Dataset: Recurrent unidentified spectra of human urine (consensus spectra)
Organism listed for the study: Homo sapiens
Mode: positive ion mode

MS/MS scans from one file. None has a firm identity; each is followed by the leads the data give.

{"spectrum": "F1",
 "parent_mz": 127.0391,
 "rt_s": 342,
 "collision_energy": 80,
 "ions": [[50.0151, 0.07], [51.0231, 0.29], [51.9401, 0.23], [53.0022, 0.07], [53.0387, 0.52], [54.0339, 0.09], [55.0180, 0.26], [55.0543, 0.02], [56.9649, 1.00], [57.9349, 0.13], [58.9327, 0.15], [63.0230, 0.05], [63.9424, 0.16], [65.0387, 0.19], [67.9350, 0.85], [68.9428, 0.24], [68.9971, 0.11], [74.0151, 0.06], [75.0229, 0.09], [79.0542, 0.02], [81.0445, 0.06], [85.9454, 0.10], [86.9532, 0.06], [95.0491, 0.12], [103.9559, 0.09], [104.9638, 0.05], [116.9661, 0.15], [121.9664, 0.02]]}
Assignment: Composition C6H7O3+; not identified further. Much of the strong signal is not assigned to this ion.

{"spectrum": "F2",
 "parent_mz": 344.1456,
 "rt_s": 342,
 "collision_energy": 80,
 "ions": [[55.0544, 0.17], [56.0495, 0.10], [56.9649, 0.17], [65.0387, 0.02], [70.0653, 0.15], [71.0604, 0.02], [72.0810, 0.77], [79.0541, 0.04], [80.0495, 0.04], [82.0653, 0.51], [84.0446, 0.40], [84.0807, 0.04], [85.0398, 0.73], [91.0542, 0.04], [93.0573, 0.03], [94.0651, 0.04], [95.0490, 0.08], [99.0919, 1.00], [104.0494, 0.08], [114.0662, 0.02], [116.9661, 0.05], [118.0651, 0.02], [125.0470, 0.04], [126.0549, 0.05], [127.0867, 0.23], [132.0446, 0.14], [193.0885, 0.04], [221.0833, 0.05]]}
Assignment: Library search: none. Candidate ion formulas, none certain: C14H22N3O7+ (score 0.69, explains 90%). The first would be C14H21N3O7 as [M+H]+. Under C14H22N3O7+: fragment formulas: 132.0446 C8H6NO+, 127.0867 C6H11N2O+, 126.0549 C6H8NO2+, 104.0494 C7H6N+, 99.0919 C5H11N2+, 95.0490 C6H7O+, 91.0542 C7H7+, 85.0398 C3H5N2O+, 84.0807 C5H10N+, 84.0446 C4H6NO+, 82.0653 C5H8N+, 72.0810 C4H10N+, 70.0653 C4H8N+, 56.0495 C3H6N+, 55.0544 C4H7+.

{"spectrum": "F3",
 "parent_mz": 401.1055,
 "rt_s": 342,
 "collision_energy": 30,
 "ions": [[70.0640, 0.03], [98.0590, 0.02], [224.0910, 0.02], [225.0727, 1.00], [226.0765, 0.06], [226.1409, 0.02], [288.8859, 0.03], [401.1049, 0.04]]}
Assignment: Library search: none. No formula scored well. Neutral losses: C6H8O6 to 225.0727.

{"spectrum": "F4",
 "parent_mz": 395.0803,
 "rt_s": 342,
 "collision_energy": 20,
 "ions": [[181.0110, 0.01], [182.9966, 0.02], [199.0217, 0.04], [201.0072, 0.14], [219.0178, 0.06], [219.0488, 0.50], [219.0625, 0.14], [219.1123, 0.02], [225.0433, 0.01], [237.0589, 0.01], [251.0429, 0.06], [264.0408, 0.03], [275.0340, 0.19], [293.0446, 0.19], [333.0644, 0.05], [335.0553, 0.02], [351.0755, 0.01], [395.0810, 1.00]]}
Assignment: Likely formula C13H16N4O9 ([M+Na]+, ion C13H16N4NaO9+). This ion alone may not settle the call. Estimated probability 0.85.
Annotated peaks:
m/z 395.0810 C13H16N4NaO9+ precursor
m/z 219.0488 C7H8N4NaO3+
m/z 199.0217 C6H8NaO6+

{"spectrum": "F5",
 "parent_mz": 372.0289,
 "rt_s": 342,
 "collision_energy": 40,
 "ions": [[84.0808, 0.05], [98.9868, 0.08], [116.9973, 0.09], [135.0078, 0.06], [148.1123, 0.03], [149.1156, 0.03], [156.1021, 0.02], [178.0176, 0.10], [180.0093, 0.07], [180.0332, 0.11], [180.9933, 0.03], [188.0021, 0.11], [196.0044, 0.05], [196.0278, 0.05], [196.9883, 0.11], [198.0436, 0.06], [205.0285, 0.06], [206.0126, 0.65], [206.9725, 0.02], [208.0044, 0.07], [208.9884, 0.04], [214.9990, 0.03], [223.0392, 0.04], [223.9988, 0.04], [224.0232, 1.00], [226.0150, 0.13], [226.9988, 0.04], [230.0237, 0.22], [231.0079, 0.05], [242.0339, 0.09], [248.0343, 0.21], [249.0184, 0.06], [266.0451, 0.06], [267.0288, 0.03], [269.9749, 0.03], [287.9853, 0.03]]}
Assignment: Probably not a sample metabolite as such: calcium adduct ion, CaC18H13O5Na+. Estimated probability 0.66.

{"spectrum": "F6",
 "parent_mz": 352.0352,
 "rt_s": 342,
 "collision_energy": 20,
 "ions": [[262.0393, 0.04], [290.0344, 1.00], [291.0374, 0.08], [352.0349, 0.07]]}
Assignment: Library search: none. Candidate ion formulas, none certain: C11H16NO8P2+ (score 0.61, explains 77%). The first would be C11H15NO8P2 as [M+H]+.

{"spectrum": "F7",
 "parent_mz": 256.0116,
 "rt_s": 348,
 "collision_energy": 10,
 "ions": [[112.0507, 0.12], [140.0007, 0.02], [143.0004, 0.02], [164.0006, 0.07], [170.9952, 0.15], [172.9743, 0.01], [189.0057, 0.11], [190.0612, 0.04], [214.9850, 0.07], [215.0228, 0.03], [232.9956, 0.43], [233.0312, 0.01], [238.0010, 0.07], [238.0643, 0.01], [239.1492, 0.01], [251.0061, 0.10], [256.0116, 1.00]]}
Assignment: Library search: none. No formula scored well. Neutral losses: H2O to 238.0010. Small ions: 112.0507 C4H6N3O+.

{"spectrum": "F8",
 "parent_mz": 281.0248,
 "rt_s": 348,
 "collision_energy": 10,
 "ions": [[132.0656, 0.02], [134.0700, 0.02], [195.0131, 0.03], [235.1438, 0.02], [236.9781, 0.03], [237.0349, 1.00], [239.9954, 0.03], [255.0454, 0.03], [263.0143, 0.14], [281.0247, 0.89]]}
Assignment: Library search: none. Candidate ion formulas, none certain: C7H14BrN4O3+ (score 0.11, explains 55%). Neutral losses: H2O to 263.0143, CO2 to 237.0349.
